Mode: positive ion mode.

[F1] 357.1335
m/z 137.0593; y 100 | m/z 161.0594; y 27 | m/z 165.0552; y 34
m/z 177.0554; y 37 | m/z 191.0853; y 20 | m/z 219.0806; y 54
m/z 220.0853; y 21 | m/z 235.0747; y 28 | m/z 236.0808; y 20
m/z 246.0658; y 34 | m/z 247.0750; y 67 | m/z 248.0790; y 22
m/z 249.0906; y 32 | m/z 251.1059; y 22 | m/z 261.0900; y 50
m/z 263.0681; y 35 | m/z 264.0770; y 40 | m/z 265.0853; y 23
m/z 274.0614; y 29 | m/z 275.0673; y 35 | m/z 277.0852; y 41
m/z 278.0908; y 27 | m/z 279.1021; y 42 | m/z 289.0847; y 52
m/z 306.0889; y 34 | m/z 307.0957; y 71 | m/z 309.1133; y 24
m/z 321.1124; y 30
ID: Tentatively Balanophonin, COc1cc(C2Oc3c(OC)cc(C=CC=O)cc3C2CO)ccc1O or a related isomer (C20H20O6, [M+H]+). Observed at 283 s.
Assigned peaks: 321.1124: C20H17O4+; 309.1133: C19H17O4+; 307.0957: C19H15O4+; 306.0889: C19H14O4+•; 279.1021: C18H15O3+; 277.0852: C18H13O3+; 265.0853: C17H13O3+; 249.0906: C17H13O2+; 247.0750: C17H11O2+; 235.0747: C16H11O2+; 219.0806: C16H11O+; 191.0853: C15H11+; 177.0554: C10H9O3+; 165.0552: C9H9O3+; 161.0594: C10H9O2+; 137.0593: C8H9O2+
Possible structures for C20H20O6 [M+H]+ (probability): Balanophonin, COc1cc(C2Oc3c(OC)cc(C=CC=O)cc3C2CO)ccc1O (0.43); COc1cc2c(cc1O)-c1c(OC)cc(C=CC=O)cc1C(CO)C2O (0.04); something else (0.53)

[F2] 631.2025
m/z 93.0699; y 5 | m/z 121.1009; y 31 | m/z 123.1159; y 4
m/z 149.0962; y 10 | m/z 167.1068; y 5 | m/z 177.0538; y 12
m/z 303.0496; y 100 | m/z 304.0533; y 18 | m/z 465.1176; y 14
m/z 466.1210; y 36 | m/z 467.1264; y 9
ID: Tentatively Cypellogin A, CC(C)(O)C1CC=C(C(=O)OCC2OC(Oc3c(-c4ccc(O)c(O)c4)oc4cc(O)cc(O)c4c3=O)C(O)C(O)C2O)CC1 or a related isomer (C31H34O14, [M+H]+). Observed at 284 s.
Assigned peaks: 465.1176: C25H21O9+; 303.0496: C15H11O7+; 177.0538: C10H9O3+; 167.1068: C10H15O2+; 149.0962: C10H13O+; 121.1009: C9H13+; 93.0699: C7H9+

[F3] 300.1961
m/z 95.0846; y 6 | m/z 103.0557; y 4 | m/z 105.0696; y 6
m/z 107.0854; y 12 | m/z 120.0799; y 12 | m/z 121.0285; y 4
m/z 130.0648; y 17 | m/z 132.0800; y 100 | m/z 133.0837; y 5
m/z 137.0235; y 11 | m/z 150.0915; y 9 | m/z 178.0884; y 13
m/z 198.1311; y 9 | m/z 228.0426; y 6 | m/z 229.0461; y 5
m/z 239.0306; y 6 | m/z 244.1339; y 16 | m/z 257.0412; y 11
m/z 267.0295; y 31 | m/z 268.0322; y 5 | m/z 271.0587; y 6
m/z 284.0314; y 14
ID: Precursor loses C4H8 to 244.1339. Low-mass fragments fit 150.0915 C9H12NO+, 130.0648 C9H8N+, 107.0854 C8H11+, 105.0696 C8H9+. Often a marker: 130.0648 (indole methylene); isomers are possible. No confident formula. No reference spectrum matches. Observed at 289 s.

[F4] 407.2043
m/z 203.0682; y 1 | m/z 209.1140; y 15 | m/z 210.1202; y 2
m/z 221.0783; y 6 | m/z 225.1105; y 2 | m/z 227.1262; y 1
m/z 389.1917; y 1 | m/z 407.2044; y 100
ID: C20H32NaO7+; most likely C20H32O7 as [M+Na]+. No structure assigned. Observed at 296 s.

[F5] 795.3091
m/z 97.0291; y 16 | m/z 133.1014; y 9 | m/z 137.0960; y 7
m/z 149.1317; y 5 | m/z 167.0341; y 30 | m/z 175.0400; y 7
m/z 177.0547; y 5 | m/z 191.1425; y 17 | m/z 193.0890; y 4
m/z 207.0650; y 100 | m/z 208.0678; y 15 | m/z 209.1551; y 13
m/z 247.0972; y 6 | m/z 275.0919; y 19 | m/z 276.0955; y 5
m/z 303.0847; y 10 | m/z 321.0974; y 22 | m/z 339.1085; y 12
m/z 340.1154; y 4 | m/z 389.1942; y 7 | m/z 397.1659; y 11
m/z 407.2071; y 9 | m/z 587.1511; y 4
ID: Low-mass fragments fit 137.0960 C9H13O+, 133.1014 C10H13+, 97.0291 C5H5O2+. No confident formula. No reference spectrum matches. Observed at 298 s.

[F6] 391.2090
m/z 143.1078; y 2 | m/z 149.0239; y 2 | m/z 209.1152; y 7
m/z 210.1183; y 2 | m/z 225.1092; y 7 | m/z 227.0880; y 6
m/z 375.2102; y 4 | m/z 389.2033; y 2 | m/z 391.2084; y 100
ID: Ion formula probably C20H32NaO6+. Another ion of the same compound would help confirm this. Observed at 301 s.
Assigned peaks: 225.1092: C10H18NaO4+; 209.1152: C10H18NaO3+; 149.0239: C8H5O3+; 143.1078: C8H15O2+

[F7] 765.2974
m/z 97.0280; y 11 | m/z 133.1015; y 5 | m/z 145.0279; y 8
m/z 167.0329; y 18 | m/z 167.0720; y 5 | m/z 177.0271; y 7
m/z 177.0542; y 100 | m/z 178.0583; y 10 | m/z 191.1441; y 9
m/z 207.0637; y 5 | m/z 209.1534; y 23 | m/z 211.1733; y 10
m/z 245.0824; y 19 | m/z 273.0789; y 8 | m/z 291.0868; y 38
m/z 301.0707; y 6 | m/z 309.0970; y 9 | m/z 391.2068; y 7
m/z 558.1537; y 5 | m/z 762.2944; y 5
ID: Ion formula probably C37H49O17+. Observed at 301 s.
Assigned peaks: 391.2068: C29H27O+; 309.0970: C15H17O7+; 301.0707: C16H13O6+; 291.0868: C15H15O6+; 209.1534: C13H21O2+; 191.1441: C13H19O+; 177.0542: C10H9O3+; 145.0279: C9H5O2+; 133.1015: C10H13+; 97.0280: C5H5O2+

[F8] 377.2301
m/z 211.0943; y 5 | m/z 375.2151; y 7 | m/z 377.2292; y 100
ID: Composition C20H34NaO5+; not identified further. Another ion of the same compound would help confirm this. Observed at 303 s.

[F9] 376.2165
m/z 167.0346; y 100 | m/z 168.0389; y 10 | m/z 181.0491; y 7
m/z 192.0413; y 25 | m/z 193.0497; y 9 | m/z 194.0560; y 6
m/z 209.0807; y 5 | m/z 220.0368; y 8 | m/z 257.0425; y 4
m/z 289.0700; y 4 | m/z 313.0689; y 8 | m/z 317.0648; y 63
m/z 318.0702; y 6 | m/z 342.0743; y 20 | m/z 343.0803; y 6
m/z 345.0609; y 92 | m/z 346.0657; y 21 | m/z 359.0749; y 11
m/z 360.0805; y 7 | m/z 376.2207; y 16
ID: Ion formula probably C20H32NaO5+. The selected precursor is its M+1 isotope peak. Observed at 328 s.

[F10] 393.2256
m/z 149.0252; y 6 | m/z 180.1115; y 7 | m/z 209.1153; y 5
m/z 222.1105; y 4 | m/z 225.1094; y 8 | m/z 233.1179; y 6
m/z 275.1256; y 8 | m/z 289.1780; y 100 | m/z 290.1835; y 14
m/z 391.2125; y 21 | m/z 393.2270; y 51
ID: Ion formula probably C20H34NaO6+. Observed at 329 s.
Assigned peaks: 393.2270: C20H34NaO6+ precursor; 289.1780: C16H26NaO3+; 275.1256: C14H20NaO4+; 225.1094: C10H18NaO4+; 209.1153: C10H18NaO3+

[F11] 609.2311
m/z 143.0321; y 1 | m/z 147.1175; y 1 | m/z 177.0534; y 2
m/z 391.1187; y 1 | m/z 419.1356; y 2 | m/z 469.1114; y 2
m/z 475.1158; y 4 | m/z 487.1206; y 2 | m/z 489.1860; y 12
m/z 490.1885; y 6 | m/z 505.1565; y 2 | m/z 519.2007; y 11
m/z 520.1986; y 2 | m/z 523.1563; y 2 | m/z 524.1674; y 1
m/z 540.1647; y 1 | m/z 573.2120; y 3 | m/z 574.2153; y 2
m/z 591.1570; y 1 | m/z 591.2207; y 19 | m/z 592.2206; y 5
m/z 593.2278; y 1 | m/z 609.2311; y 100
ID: C31H38NaO11+; most likely C31H38O11 as [M+Na]+. No structure assigned. Observed at 344 s.
Assigned peaks: 609.2311: C31H38NaO11+ precursor; 591.2207: C31H36NaO10+; 523.1563: C26H28NaO10+; 487.1206: C22H24NaO11+; 469.1114: C22H22NaO10+; 419.1356: C21H23O9+; 391.1187: C23H19O6+; 147.1175: C11H15+; 143.0321: C4H8NaO4+

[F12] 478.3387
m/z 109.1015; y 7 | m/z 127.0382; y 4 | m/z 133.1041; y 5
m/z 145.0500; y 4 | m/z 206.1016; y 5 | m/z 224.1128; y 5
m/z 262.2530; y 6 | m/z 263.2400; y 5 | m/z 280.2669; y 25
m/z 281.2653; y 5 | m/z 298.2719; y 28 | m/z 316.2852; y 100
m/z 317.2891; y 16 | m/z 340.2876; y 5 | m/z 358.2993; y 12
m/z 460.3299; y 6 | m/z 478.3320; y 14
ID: Precursor loses C6H10O5 to 316.2852. Low-mass fragments fit 109.1015 C8H13+. No confident formula. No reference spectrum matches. Observed at 350 s.

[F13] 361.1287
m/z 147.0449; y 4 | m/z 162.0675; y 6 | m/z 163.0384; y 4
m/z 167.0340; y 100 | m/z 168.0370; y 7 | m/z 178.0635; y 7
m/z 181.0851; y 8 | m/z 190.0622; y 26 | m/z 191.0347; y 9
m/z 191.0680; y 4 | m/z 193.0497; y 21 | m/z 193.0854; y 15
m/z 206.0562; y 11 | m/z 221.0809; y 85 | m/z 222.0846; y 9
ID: Tentatively COc1cc(O)c2c(c1)OC(c1cc(OC)c(OC)c(OC)c1)CC2=O or a related isomer (C19H20O7, [M+H]+). Observed at 355 s.
Assigned peaks: 221.0809: C12H13O4+; 193.0854: C11H13O3+; 193.0497: C10H9O4+; 191.0347: C10H7O4+; 190.0622: C11H10O3+•; 167.0340: C8H7O4+; 163.0384: C9H7O3+; 147.0449: C9H7O2+
Possible structures for C19H20O7 [M+H]+ (probability): COc1cc(O)c2c(c1)OC(c1cc(OC)c(OC)c(OC)c1)CC2=O (0.31); something else (0.69)

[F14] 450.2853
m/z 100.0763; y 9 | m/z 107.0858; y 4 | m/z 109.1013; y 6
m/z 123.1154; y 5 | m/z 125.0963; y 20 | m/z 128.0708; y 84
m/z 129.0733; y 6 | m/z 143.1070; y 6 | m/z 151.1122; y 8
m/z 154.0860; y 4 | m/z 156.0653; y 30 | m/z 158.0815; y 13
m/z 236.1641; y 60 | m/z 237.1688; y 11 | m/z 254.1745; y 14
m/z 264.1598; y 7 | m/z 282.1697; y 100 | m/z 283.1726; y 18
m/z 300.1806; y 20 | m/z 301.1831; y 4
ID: Ion formula probably C25H40NO6+. Observed at 360 s.
Assigned peaks: 300.1806: C15H26NO5+; 282.1697: C15H24NO4+; 264.1598: C15H22NO3+; 254.1745: C14H24NO3+; 236.1641: C14H22NO2+; 158.0815: C7H12NO3+; 156.0653: C7H10NO3+; 154.0860: C8H12NO2+; 151.1122: C10H15O+; 143.1070: C8H15O2+; 128.0708: C6H10NO2+; 125.0963: C8H13O+; 109.1013: C8H13+; 107.0858: C8H11+; 100.0763: C5H10NO+

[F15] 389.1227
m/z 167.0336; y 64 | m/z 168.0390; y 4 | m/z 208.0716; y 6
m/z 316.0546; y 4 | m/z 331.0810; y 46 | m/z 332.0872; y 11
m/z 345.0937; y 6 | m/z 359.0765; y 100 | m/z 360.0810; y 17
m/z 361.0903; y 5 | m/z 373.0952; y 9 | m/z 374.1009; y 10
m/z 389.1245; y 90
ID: C20H21O8+; most likely C20H20O8 as [M+H]+. No structure assigned. Class: Flavonoids. Observed at 365 s.
Assigned peaks: 389.1245: C20H21O8+ precursor; 359.0765: C18H15O8+; 331.0810: C17H15O7+; 167.0336: C8H7O4+
Possible structures for C20H20O8 [M+H]+ (probability): 5-Demethylnobiletin, COc1ccc(-c2cc(=O)c3c(O)c(OC)c(OC)c(OC)c3o2)cc1OC (0.12); Artemetin, COc1ccc(-c2oc3cc(OC)c(OC)c(O)c3c(=O)c2OC)cc1OC (0.06); 5-Hydroxy-3,7,2',4',5'-pentamethoxyflavone, COc1cc(O)c2c(=O)c(OC)c(-c3cc(OC)c(OC)cc3OC)oc2c1 (0.05); something else (0.77)

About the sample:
Source given for the study: food metagenome
Instrument: maXis
Sample metadata: extract: ethanol-water (19:1); food category: food_source_plant; setting: solid material, frozen; material: Tea_herbal; method: C18 reverse phase UHPLC, ESI positive, Bruker maXis impact HD
Dataset: GFOP - Food - Beverage - Data set 1
